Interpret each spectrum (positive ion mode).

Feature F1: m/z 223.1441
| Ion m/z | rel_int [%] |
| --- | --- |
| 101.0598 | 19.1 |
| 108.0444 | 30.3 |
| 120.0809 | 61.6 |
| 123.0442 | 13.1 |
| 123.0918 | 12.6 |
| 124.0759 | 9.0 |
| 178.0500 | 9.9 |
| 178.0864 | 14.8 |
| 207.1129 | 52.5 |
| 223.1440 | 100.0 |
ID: Best ion formula, uncertain: C12H19N2O2+. RT 38 s.
Annotated peaks: 101.0598 = C5H9O2+; 108.0444 = C6H6NO+; 120.0809 = C8H10N+; 123.0442 = C7H7O2+; 123.0918 = C7H11N2+; 124.0759 = C7H10NO+ (loss of C5H9NO); 178.0864 = C10H12NO2+ (loss of C2H7N); 207.1129 = C11H15N2O2+ (loss of CH4); 223.1440 = C12H19N2O2+ (precursor)

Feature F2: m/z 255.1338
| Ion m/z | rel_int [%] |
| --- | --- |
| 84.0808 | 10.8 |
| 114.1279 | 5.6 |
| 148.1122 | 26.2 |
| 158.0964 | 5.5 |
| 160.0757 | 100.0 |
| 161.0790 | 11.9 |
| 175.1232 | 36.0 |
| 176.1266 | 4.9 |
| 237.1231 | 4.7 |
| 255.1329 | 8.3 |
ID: [M+H]+ of C12H18N2O4; a weak lead is pyrraline, NC(CCCCn1c(C=O)ccc1CO)C(=O)O or something close to it. RT 52 s.
Chance of each structure for C12H18N2O4 [M+H]+: pyrraline, NC(CCCCn1c(C=O)ccc1CO)C(=O)O 0.31; CCCCC(N)(C(=O)O)n1c(C=O)ccc1CO 0.12; not listed 0.57
Annotated peaks: 84.0808 = C5H10N+; 114.1279 = C7H16N+; 148.1122 = C10H14N+; 158.0964 = C11H12N+ (loss of CH7NO4); 160.0757 = C10H10NO+ (loss of C2H9NO3); 175.1232 = C11H15N2+ (loss of CH4O4); 237.1231 = C12H17N2O3+ (loss of H2O); 255.1329 = C12H19N2O4+ (precursor)

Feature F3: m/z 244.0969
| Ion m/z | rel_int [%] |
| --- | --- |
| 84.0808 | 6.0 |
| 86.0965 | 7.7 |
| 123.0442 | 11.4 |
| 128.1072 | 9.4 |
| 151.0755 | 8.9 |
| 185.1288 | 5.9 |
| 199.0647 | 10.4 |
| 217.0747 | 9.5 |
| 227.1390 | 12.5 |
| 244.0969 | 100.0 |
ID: Best ion formula, uncertain: C14H14NO3+. This scan alone may not settle the call. RT 54 s.

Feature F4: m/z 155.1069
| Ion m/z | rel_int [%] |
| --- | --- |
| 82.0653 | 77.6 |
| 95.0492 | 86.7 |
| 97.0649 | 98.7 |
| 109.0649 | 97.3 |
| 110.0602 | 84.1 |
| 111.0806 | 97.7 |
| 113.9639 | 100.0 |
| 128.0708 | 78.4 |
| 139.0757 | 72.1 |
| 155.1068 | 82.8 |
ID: Mass differences fit C2H6O to 109.0649. By mass alone: 139.0757 C8H11O2+, 111.0806 C7H11O+, 110.0602 C6H8NO+, 109.0649 C7H9O+, 97.0649 C6H9O+, 95.0492 C6H7O+, 82.0653 C5H8N+. No formula scored well. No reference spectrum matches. RT 60 s.

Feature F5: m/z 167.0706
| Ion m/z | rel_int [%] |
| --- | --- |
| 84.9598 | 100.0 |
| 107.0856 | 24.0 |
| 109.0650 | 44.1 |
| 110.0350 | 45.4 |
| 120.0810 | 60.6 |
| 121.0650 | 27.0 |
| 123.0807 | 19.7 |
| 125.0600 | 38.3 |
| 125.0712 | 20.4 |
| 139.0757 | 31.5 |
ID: Mass differences fit CO to 139.0757, C2H2O to 125.0600, CO2 to 123.0807, CH2O2 to 121.0650. By mass alone: 139.0757 C8H11O2+, 125.0712 C6H9N2O+, 125.0600 C7H9O2+, 123.0807 C8H11O+, 121.0650 C8H9O+, 110.0350 C4H4N3O+, 109.0650 C7H9O+, 107.0856 C8H11+. No formula scored well. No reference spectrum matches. RT 60 s.

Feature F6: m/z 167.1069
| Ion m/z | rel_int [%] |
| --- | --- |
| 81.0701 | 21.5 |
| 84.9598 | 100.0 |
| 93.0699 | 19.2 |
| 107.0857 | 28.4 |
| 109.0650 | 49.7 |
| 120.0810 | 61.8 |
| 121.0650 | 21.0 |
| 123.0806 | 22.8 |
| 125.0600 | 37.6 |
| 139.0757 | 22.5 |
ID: Mass differences fit C2H4 to 139.0757, C3H6 to 125.0600, C2H6O to 121.0650, C2H4O2 to 107.0857. By mass alone: 125.0600 C7H9O2+, 123.0806 C8H11O+, 121.0650 C8H9O+, 120.0810 C8H10N+, 109.0650 C7H9O+, 107.0857 C8H11+, 93.0699 C7H9+, 81.0701 C6H9+. Possible markers: 120.0810 (phenylalanine immonium). No formula scored well. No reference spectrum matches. RT 62 s.

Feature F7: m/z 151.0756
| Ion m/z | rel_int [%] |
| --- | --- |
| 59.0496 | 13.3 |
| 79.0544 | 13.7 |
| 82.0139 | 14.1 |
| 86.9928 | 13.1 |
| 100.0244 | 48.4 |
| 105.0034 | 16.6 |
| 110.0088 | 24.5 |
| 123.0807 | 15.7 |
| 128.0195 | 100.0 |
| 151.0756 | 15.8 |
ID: Likely formula C9H10O2 ([M+H]+, ion C9H11O2+). Some main peaks are unassigned, so the spectrum may be mixed. RT 63 s.

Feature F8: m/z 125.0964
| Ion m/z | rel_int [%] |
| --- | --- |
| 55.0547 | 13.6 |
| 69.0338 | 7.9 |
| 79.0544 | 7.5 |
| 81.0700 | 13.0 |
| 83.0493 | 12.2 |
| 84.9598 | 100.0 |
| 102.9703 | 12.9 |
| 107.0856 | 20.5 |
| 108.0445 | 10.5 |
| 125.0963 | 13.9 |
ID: Likely formula C8H12O ([M+H]+, ion C8H13O+). Some main peaks are unassigned, so the spectrum may be mixed. RT 63 s.

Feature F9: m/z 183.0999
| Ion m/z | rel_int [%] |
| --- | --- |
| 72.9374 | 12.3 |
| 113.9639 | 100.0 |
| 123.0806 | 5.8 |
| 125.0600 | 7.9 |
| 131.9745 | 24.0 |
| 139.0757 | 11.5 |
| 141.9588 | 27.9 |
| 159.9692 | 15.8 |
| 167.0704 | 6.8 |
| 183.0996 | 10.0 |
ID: Likely inorganic or metal-containing ion. This scan alone may not settle the call. RT 64 s.

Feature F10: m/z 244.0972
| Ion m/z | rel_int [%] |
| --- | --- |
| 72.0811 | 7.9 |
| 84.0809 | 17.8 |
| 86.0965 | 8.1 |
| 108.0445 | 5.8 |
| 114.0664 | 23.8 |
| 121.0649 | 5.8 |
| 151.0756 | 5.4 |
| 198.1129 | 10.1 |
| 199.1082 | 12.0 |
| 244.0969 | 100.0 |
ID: Best ion formula, uncertain: C14H14NO3+. This scan alone may not settle the call. RT 67 s.

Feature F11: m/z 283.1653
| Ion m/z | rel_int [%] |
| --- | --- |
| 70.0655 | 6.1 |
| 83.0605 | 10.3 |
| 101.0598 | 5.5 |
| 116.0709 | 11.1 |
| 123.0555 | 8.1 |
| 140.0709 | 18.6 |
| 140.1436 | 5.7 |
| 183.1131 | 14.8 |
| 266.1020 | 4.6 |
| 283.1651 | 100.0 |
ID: Likely formula C14H22N2O4 ([M+H]+, ion C14H23N2O4+). This scan alone may not settle the call. RT 70 s.
Annotated peaks: 70.0655 = C4H8N+; 83.0605 = C4H7N2+; 101.0598 = C5H9O2+; 116.0709 = C5H10NO2+; 123.0555 = C6H7N2O+; 140.0709 = C7H10NO2+; 140.1436 = C9H18N+; 183.1131 = C9H15N2O2+; 283.1651 = C14H23N2O4+ (precursor)

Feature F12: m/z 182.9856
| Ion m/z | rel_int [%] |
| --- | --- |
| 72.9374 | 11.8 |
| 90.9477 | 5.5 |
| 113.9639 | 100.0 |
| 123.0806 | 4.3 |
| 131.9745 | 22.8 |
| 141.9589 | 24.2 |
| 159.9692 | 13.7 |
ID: Likely inorganic or metal-containing ion. RT 71 s.

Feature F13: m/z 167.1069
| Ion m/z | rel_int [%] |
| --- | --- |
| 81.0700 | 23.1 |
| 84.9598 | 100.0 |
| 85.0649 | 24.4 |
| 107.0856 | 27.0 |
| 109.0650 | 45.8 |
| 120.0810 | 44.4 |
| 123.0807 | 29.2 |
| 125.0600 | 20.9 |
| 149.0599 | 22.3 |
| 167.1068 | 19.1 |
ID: Mass differences fit C3H6 to 125.0600, C2H4O2 to 107.0856. By mass alone: 125.0600 C7H9O2+, 123.0807 C8H11O+, 120.0810 C8H10N+, 109.0650 C7H9O+, 107.0856 C8H11+, 85.0649 C5H9O+, 81.0700 C6H9+. Possible markers: 120.0810 (phenylalanine immonium). No formula scored well. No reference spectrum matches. RT 72 s.

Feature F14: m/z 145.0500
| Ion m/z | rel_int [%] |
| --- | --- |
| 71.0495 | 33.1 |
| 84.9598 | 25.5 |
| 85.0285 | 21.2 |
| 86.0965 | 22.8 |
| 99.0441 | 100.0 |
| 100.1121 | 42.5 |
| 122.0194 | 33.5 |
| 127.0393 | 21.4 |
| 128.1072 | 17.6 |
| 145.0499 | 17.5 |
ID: Mass differences fit H2O to 127.0393, CH2O2 to 99.0441, C2H4O2 to 85.0285, C2H2O3 to 71.0495. By mass alone: 127.0393 C6H7O3+, 99.0441 C5H7O2+, 85.0285 C4H5O2+, 71.0495 C4H7O+. No formula scored well. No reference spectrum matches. RT 73 s.

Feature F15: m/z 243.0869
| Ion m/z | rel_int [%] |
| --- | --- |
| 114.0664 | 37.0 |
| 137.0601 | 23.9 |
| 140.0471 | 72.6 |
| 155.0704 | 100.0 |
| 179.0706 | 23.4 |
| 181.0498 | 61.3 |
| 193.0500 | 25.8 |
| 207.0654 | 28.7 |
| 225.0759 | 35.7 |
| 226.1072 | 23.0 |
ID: Mass differences fit H2O to 225.0759, 2 H2O to 207.0654, CH2O2 + H2O to 179.0706. By mass alone: 155.0704 C8H11O3+, 137.0601 C8H9O2+, 114.0664 C4H8N3O+. No formula scored well. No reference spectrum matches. RT 75 s.

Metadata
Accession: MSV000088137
